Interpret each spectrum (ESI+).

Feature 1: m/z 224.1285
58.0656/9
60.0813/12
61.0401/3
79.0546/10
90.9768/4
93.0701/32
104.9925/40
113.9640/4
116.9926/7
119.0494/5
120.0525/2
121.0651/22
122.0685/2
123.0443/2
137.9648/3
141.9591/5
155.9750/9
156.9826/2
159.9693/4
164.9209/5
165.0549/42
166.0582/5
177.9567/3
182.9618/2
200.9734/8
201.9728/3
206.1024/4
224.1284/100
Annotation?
Ion formula probably C12H18NO3+. It comes off at 0.5 min.
Annotated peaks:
  58.0656 C3H8N+
  60.0813 C3H10N+
  79.0546 C6H7+
  93.0701 C7H9+
  119.0494 C8H7O+
  121.0651 C8H9O+
  123.0443 C7H7O2+
  165.0549 C9H9O3+
  224.1284 C12H18NO3+ (precursor)

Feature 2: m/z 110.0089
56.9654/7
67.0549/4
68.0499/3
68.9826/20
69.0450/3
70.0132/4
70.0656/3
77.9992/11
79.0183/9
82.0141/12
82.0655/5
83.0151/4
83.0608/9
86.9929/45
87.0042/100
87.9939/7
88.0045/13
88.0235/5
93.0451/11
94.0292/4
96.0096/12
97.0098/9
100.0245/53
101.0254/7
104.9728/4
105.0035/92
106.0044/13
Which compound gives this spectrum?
Reads as magnesium adduct ion (MgC3H4NO2+). It comes off at 0.6 min.

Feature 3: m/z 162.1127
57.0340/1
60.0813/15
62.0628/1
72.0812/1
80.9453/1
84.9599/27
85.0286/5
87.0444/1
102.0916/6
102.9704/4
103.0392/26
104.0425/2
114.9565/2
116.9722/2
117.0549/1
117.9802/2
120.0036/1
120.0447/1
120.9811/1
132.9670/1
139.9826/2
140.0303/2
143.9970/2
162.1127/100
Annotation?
The ion is C7H16NO3+. Class: Organonitrogen compounds. It comes off at 0.6 min.
Annotated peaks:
  60.0813 C3H10N+
  85.0286 C4H5O2+
  87.0444 C4H7O2+
  102.0916 C5H12NO+
  103.0392 C4H7O3+
  117.0549 C5H9O3+
  162.1127 C7H16NO3+ (precursor)

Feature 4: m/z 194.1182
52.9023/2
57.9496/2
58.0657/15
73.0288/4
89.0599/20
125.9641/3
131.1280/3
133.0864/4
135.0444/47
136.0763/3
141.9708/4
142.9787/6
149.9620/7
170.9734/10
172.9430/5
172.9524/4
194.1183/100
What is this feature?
Ion formula probably C11H16NO2+. It comes off at 0.6 min.
Annotated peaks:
  58.0657 C3H8N+
  73.0288 C3H5O2+
  135.0444 C8H7O2+
  136.0763 C8H10NO+
  194.1183 C11H16NO2+ (precursor)
Candidates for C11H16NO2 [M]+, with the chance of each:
  (3-carboxyphenyl)methyl-trimethylazanium, C[N+](C)(C)Cc1cccc(C(=O)O)c1, p=0.39
  (4-carboxyphenyl)methyl-trimethylazanium, C[N+](C)(C)Cc1ccc(C(=O)O)cc1, p=0.05
  other, p=0.56

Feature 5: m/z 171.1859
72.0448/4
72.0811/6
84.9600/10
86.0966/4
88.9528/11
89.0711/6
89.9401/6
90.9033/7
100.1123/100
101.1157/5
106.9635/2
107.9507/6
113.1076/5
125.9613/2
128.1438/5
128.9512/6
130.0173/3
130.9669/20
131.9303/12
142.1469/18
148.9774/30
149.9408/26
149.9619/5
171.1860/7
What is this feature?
Ion C10H23N2+, likely [M+H]+ of C10H22N2; structure open. It comes off at 0.7 min.
Annotated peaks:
  72.0811 C4H10N+
  100.1123 C6H14N+
  113.1076 C6H13N2+
  128.1438 C8H18N+
  171.1860 C10H23N2+ (precursor)

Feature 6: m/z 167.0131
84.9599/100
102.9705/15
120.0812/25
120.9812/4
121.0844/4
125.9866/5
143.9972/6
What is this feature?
Reads as calcium adduct ion (CaC5H7N2O2+). It comes off at 0.7 min.

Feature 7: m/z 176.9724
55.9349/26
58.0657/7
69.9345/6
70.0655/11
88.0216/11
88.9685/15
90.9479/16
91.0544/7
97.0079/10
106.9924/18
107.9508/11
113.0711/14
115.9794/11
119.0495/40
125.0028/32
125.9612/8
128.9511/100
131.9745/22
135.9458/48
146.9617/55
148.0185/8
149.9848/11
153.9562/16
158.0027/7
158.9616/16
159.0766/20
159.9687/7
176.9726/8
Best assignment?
Reads as inorganic or metal-containing ion. It comes off at 0.7 min.

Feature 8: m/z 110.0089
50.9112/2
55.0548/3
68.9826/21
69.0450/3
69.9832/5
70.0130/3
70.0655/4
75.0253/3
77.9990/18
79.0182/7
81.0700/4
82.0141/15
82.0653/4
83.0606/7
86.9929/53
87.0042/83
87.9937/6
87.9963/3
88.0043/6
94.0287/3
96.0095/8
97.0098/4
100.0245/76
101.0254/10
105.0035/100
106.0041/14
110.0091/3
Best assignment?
Reads as magnesium adduct ion (MgC3H4NO2+). It comes off at 0.7 min.

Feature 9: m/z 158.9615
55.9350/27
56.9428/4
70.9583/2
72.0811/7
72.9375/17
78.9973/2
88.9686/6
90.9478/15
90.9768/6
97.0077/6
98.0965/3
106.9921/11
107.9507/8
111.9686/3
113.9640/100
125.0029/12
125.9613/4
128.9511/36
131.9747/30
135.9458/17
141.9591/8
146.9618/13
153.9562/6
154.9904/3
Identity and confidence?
Reads as inorganic or metal-containing ion. It comes off at 0.7 min.

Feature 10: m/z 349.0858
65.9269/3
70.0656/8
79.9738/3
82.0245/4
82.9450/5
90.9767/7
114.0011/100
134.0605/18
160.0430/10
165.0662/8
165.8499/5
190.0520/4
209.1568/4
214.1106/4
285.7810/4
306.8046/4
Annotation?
Ion C16H17N2O5S+, likely [M+H]+ of C16H16N2O5S; structure open. A better scan would help confirm this. It comes off at 0.8 min.
Annotated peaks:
  70.0656 C4H8N+
  114.0011 C4H4NOS+
  134.0605 C8H8NO+
  160.0430 C6H10NO2S+
  165.0662 C8H9N2O2+

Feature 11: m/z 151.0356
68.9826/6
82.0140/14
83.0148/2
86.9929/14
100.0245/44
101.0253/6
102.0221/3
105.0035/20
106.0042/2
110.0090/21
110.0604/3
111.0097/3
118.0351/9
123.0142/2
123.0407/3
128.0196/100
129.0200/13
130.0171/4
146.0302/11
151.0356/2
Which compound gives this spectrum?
Reads as magnesium adduct ion (MgC5H7N2O2+). It comes off at 0.8 min.

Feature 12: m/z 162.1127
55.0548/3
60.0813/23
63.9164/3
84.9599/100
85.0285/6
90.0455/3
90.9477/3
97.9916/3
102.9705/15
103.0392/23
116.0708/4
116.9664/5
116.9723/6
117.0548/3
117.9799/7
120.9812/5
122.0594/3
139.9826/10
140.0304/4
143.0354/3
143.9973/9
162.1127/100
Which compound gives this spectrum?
The ion is C7H16NO3+. It comes off at 0.8 min.

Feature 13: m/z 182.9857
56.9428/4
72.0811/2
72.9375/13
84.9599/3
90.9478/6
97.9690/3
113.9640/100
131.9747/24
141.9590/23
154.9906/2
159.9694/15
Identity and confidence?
Reads as inorganic or metal-containing ion. It comes off at 0.8 min.

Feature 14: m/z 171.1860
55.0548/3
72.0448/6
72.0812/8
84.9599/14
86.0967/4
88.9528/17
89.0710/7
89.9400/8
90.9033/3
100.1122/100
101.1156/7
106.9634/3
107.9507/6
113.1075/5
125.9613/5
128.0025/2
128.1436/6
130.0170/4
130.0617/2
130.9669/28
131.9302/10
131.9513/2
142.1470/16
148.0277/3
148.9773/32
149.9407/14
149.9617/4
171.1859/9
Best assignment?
Ion formula probably C10H23N2+. It comes off at 0.8 min.
Annotated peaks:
  72.0812 C4H10N+
  86.0967 C5H12N+
  100.1122 C6H14N+
  113.1075 C6H13N2+
  128.1436 C8H18N+
  171.1859 C10H23N2+ (precursor)

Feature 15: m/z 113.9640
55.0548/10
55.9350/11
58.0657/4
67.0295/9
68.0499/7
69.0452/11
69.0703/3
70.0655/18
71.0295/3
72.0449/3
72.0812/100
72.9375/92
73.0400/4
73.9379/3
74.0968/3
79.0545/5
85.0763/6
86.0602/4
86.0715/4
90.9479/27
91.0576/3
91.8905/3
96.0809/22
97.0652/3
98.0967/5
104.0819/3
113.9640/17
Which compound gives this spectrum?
Reads as iron adduct ion (FeC2H4NO+). A better scan would help confirm this. It comes off at 0.9 min.

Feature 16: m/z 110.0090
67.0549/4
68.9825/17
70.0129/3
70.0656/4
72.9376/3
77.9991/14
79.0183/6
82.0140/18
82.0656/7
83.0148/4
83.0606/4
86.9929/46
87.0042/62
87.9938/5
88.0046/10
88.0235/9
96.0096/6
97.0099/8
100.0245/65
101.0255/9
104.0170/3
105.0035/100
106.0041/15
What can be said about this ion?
Reads as magnesium adduct ion (MgC3H4NO2+). It comes off at 0.9 min.

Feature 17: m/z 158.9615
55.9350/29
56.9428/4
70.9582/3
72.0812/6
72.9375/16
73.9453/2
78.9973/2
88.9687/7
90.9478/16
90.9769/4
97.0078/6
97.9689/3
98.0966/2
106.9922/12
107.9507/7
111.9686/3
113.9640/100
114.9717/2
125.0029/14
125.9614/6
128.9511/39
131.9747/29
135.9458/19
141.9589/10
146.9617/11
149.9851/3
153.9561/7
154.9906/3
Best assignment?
Reads as inorganic or metal-containing ion. It comes off at 0.9 min.

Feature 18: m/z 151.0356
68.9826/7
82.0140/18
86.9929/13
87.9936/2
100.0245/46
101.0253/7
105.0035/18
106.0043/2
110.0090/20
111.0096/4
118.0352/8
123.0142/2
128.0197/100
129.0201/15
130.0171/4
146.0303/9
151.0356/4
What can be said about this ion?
Reads as magnesium adduct ion (MgC5H7N2O2+). It comes off at 1.0 min.

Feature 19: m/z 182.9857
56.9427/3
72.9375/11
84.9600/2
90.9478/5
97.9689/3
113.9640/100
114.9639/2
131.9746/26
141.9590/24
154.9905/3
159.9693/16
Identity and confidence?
Reads as inorganic or metal-containing ion. It comes off at 1.0 min.

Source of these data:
Species: Homo sapiens
Mass spectrometer: Q Exactive
Material: serum
Project: U19 T1000 Serum Untargeted Metabolomics
MassIVE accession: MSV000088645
